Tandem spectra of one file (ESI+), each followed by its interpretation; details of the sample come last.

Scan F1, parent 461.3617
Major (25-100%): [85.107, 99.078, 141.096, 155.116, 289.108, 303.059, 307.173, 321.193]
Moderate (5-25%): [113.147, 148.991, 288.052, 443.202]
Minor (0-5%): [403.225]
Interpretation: Best ion formula, uncertain: C29H49O4+. Another ion of the same compound would help confirm this. Much of the strong signal is not assigned to this ion. RT = 1861 s

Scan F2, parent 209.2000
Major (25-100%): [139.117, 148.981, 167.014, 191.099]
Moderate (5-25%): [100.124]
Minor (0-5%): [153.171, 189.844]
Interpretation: Reads as siloxane background ion. This scan alone may not settle the call. Estimated probability 0.93. RT = 1854 s

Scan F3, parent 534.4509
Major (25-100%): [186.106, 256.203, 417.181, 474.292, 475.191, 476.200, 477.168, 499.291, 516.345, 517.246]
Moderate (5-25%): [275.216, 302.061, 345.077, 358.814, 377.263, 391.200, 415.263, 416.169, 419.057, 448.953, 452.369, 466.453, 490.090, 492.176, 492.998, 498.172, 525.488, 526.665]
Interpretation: Best ion formula, uncertain: C33H60NO4+. This scan alone may not settle the call. RT = 1821 s

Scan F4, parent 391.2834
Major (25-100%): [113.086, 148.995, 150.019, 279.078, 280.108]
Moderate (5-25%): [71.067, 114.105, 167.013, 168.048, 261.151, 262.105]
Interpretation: Best ion formula, uncertain: C24H39O4+. This scan alone may not settle the call. Much of the strong signal is not assigned to this ion. RT = 1807 s

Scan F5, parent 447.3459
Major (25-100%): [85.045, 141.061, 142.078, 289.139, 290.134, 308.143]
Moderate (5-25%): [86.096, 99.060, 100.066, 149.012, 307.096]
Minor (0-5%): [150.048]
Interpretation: Best ion formula, uncertain: C28H47O4+. This scan alone may not settle the call. Much of the strong signal is not assigned to this ion. RT = 1846 s

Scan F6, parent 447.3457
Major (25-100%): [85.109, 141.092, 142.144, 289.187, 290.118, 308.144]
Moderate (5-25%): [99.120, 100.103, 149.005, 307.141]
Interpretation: Best ion formula, uncertain: C28H47O4+. Much of the strong signal is not assigned to this ion. RT = 1806 s

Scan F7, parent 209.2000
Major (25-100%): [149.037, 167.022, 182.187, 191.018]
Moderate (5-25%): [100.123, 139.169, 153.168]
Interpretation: Reads as siloxane background ion. This scan alone may not settle the call. Estimated probability 0.93. RT = 1834 s

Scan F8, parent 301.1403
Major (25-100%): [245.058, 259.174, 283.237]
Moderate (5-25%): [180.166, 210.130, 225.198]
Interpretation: Composition C16H22NaO4+; not identified further. Another ion of the same compound would help confirm this. RT = 1823 s

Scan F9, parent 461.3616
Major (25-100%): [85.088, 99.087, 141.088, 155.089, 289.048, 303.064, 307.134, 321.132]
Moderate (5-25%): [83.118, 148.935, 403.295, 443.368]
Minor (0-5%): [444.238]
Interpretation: Best ion formula, uncertain: C29H49O4+. Another ion of the same compound would help confirm this. Much of the strong signal is not assigned to this ion. RT = 1850 s

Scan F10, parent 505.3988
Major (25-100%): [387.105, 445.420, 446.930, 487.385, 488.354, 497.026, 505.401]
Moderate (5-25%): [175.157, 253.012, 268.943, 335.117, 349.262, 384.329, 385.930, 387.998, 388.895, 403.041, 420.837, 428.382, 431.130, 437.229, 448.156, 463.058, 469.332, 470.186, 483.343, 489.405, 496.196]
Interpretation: Best ion formula, uncertain: C30H53N2O4+. This scan alone may not settle the call. RT = 1839 s

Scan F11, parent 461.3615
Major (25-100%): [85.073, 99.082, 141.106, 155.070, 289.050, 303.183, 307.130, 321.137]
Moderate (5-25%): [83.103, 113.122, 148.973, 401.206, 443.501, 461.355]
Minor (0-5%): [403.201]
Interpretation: Best ion formula, uncertain: C29H49O4+. Another ion of the same compound would help confirm this. Much of the strong signal is not assigned to this ion. RT = 1830 s

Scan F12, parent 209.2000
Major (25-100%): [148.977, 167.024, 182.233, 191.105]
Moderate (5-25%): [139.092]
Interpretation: Reads as siloxane background ion. This scan alone may not settle the call. Estimated probability 0.85. RT = 1814 s

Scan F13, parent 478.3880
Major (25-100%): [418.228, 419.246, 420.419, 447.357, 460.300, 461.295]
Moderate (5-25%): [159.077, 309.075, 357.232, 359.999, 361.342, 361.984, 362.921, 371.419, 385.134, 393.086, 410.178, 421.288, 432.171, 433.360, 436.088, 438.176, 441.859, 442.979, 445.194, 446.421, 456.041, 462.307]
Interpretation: Best ion formula, uncertain: C29H52NO4+. Much of the strong signal is not assigned to this ion. RT = 1842 s

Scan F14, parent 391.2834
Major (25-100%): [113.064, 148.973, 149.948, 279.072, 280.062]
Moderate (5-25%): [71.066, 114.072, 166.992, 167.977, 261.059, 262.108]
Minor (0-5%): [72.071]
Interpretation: Composition C24H39O4+; not identified further. This scan alone may not settle the call. Much of the strong signal is not assigned to this ion. RT = 1827 s

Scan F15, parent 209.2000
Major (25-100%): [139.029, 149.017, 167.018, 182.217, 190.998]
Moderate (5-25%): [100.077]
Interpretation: Reads as siloxane background ion. This scan alone may not settle the call. Estimated probability 0.82. RT = 1824 s

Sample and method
Acquired on: LTQ Velos ETD
Method: LC-MS/MS lipidomics, positive mode
Run type: pooled QC
Study: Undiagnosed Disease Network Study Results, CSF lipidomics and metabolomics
Keywords: metabolomics, lipidomics, rare disease, cerebrospinal fluid, undiagnosed diseases
Repository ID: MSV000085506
